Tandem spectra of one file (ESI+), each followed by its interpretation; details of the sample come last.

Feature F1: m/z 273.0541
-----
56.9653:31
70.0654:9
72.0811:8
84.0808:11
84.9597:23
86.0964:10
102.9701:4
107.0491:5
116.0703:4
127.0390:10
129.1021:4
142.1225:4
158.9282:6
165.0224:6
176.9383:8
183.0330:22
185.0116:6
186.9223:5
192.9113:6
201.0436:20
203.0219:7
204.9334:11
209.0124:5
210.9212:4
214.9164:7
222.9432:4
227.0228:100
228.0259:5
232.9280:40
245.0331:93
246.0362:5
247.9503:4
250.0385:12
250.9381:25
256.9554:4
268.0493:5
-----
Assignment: Small ions: 127.0390 C6H7O3+, 84.0808 C5H10N+, 72.0811 C4H10N+, 70.0654 C4H8N+. Retention time: 74 s.

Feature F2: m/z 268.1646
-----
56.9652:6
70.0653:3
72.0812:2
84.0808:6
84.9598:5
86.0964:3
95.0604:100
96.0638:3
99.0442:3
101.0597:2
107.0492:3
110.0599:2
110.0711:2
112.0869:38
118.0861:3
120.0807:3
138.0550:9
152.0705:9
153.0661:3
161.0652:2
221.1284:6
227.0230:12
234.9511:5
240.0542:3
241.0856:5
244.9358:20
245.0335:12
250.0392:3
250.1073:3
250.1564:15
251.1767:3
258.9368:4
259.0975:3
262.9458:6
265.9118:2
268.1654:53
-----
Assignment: Likely formula C13H21N3O3 ([M+H]+, ion C13H22N3O3+). This scan alone may not settle the call. Retention time: 76 s.
Fragment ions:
84.0808 C5H10N+
95.0604 C5H7N2+
112.0869 C5H10N3+
138.0550 C7H8NO2+
152.0705 C8H10NO2+
221.1284 C12H17N2O2+ (loss of CH5NO)
268.1654 C13H22N3O3+ precursor

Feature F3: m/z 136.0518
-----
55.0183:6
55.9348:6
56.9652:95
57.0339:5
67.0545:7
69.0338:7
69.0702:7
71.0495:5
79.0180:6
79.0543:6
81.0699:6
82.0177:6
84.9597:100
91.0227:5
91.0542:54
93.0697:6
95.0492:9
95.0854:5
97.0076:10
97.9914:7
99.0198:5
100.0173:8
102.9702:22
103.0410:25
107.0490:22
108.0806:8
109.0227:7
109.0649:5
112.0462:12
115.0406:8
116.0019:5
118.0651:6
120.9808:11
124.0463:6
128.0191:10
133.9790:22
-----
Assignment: Small ions: 95.0492 C6H7O+, 91.0542 C7H7+, 79.0543 C6H7+, 79.0180 C5H3O+, 71.0495 C4H7O+, 69.0702 C5H9+, 69.0338 C4H5O+, 67.0545 C5H7+, 55.0183 C3H3O+. Retention time: 77 s.

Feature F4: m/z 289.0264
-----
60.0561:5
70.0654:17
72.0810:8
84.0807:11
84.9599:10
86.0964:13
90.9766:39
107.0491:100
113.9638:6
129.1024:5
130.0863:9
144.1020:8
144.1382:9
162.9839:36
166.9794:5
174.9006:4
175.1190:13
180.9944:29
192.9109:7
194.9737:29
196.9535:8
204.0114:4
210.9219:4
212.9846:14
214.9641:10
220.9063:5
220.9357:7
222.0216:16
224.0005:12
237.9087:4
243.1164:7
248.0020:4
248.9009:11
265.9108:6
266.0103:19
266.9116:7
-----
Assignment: Small ions: 107.0491 C7H7O+, 86.0964 C5H12N+, 84.0807 C5H10N+, 72.0810 C4H10N+, 70.0654 C4H8N+. Retention time: 78 s.

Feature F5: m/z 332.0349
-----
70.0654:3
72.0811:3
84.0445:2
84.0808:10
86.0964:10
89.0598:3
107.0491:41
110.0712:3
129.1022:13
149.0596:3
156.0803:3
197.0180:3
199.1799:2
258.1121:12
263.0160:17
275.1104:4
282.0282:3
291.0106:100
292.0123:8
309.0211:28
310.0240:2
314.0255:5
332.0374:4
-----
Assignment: Small ions: 129.1022 C6H13N2O+, 107.0491 C7H7O+, 86.0964 C5H12N+, 84.0808 C5H10N+. Retention time: 78 s.

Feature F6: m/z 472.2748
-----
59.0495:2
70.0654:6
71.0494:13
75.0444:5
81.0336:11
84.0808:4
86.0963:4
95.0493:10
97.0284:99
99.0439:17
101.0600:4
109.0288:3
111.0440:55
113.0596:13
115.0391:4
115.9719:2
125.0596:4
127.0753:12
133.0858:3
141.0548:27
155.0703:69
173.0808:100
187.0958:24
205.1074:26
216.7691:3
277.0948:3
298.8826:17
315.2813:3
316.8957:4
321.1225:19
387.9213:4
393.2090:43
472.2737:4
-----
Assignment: [M+NH4]+ of C20H38O11; a weak lead is COCC1OC(OC2C(OC)OC(COC)C(OC)C2OC)C(OC)C(OC)C1OC or something close to it. Retention time: 79 s.
Fragment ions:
71.0494 C4H7O+
75.0444 C3H7O2+
81.0336 C5H5O+
95.0493 C6H7O+
97.0284 C5H5O2+
99.0439 C5H7O2+
111.0440 C6H7O2+
113.0596 C6H9O2+
115.0391 C5H7O3+
127.0753 C7H11O2+
141.0548 C7H9O3+
155.0703 C8H11O3+
173.0808 C8H13O4+
187.0958 C9H15O4+
205.1074 C9H17O5+
472.2737 C20H42NO11+ precursor
Ranked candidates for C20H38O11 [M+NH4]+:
0.09 COCC1OC(OC2(COC)OC(COC)C(OC)C2OC)C(OC)C(OC)C1OC
0.09 Methyl cellulose, COCC1OC(OC2C(COC)OC(OC)C(OC)C2OC)C(OC)C(OC)C1OC
0.04 COCC1OC(OC2C(OC)OC(COC)C(OC)C2OC)C(OC)C(OC)C1OC
0.03 COCC1OC(OCC2OC(COC)(OC)C(OC)C2OC)C(OC)C(OC)C1OC
0.75 not listed

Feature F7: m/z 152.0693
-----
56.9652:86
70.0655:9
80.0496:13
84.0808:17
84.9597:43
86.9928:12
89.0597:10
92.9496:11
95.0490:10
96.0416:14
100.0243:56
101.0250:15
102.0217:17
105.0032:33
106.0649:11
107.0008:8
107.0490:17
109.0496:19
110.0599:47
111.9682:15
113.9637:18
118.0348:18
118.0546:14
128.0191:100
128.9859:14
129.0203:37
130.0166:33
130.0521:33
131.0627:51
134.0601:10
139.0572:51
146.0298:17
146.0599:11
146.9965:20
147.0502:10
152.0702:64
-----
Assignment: Likely formula C8H9NO2 ([M+H]+, ion C8H10NO2+). Some main peaks are unassigned, so the spectrum may be mixed. Retention time: 84 s.

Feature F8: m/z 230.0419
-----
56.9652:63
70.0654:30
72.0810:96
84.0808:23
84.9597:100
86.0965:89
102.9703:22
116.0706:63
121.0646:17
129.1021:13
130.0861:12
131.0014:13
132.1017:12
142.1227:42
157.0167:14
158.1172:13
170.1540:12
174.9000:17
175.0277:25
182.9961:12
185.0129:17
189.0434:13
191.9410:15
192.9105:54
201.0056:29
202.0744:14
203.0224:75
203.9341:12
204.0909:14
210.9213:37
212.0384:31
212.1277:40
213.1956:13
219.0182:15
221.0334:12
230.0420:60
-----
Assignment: Ion formula C10H9NNaO4+; adduct and structure open. Another ion of the same compound would help confirm this. Some main peaks are unassigned, so the spectrum may be mixed. Retention time: 86 s.

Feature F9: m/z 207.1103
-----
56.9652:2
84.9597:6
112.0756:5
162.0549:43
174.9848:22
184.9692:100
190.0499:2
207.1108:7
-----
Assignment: Best ion formula, uncertain: C9H16N2NaO2+. Another ion of the same compound would help confirm this. Some main peaks are unassigned, so the spectrum may be mixed. Retention time: 87 s.

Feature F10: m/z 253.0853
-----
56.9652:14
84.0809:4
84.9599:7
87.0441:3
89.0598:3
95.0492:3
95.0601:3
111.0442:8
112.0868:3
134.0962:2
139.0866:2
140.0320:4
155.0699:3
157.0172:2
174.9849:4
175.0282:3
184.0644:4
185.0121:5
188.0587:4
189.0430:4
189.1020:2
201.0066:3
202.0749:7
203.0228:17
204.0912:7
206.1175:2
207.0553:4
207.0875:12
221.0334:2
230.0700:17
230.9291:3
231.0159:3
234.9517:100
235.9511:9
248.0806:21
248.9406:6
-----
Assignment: Likely calcium adduct ion: CaC10H17N2O3+. Retention time: 89 s.

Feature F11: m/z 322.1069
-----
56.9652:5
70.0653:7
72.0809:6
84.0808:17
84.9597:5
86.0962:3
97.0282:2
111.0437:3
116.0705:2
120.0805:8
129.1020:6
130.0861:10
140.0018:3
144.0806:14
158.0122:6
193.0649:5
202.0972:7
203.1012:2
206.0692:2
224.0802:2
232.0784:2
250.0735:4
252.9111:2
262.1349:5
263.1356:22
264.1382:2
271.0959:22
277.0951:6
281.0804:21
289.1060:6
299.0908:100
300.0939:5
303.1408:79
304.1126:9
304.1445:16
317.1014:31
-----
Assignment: Small ions: 144.0806 C10H10N+, 120.0805 C8H10N+, 84.0808 C5H10N+, 72.0809 C4H10N+, 70.0653 C4H8N+. Retention time: 91 s.

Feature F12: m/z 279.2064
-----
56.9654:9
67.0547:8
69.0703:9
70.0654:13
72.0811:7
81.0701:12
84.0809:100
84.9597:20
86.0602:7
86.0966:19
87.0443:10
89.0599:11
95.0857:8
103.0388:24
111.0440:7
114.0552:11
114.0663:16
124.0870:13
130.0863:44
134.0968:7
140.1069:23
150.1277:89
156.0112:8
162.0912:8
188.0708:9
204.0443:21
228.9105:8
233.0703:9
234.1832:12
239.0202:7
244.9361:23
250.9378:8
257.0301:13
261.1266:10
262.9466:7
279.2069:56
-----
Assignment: Best ion formula, uncertain: C16H27N2O2+. Retention time: 91 s.
Fragment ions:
67.0547 C5H7+
69.0703 C5H9+
70.0654 C4H8N+
72.0811 C4H10N+
81.0701 C6H9+
84.0809 C5H10N+
86.0602 C4H8NO+
86.0966 C5H12N+
87.0443 C4H7O2+
95.0857 C7H11+
111.0440 C6H7O2+
114.0552 C5H8NO2+
130.0863 C6H12NO2+
134.0968 C9H12N+
140.1069 C8H14NO+
150.1277 C10H16N+
162.0912 C10H12NO+
279.2069 C16H27N2O2+ precursor

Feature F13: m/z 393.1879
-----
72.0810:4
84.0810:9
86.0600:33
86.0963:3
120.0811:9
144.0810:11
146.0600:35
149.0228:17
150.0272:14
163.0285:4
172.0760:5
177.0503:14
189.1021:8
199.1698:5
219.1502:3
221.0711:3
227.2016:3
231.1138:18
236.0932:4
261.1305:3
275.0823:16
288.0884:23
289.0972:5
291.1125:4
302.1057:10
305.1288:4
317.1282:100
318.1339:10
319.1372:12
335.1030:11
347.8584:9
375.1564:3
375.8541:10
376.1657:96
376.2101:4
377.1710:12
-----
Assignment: Small ions: 144.0810 C10H10N+, 120.0811 C8H10N+, 86.0600 C4H8NO+, 84.0810 C5H10N+. Retention time: 92 s.

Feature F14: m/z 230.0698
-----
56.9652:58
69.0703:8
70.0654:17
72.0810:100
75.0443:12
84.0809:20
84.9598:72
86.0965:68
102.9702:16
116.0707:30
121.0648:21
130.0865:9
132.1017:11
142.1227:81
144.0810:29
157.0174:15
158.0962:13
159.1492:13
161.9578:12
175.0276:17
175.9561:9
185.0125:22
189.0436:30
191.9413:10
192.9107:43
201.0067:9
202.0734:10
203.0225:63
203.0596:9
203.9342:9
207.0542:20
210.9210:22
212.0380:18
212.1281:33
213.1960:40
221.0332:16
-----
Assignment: Losses from the precursor: C2H7N to 185.0125. Small ions: 121.0648 C8H9O+, 116.0707 C5H10NO2+, 86.0965 C5H12N+, 84.0809 C5H10N+, 75.0443 C3H7O2+, 72.0810 C4H10N+, 70.0654 C4H8N+, 69.0703 C5H9+. Retention time: 93 s.

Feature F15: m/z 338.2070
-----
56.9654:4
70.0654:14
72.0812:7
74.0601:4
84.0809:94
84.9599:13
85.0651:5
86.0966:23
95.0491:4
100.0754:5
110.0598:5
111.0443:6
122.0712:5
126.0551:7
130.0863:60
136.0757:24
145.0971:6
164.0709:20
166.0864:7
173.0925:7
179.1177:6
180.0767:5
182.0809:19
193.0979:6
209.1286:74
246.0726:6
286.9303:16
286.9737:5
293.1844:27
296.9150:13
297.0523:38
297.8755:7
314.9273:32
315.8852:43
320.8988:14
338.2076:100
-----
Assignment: Best ion formula, uncertain: C17H28N3O4+. Retention time: 94 s.
Fragment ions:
70.0654 C4H8N+
72.0812 C4H10N+
74.0601 C3H8NO+
84.0809 C5H10N+
85.0651 C5H9O+
86.0966 C5H12N+
95.0491 C6H7O+
100.0754 C5H10NO+
110.0598 C6H8NO+
111.0443 C6H7O2+
122.0712 C6H8N3+
126.0551 C6H8NO2+
130.0863 C6H12NO2+
136.0757 C8H10NO+
145.0971 C6H13N2O2+
164.0709 C9H10NO2+
166.0864 C9H12NO2+
173.0925 C7H13N2O3+
179.1177 C10H15N2O+
180.0767 C8H10N3O2+
182.0809 C9H12NO3+
193.0979 C10H13N2O2+
209.1286 C11H17N2O2+
293.1844 C16H25N2O3+ (loss of CH3NO)
338.2076 C17H28N3O4+ precursor

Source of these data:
Sample origin: Homo sapiens
Acquired on: Q Exactive
Study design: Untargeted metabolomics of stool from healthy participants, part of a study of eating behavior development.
Run details: material: stool; method: C18 RP-UHPLC, Q Exactive, positive mode; extract: ethanol-water (9:1); clinical group: healthy
Title: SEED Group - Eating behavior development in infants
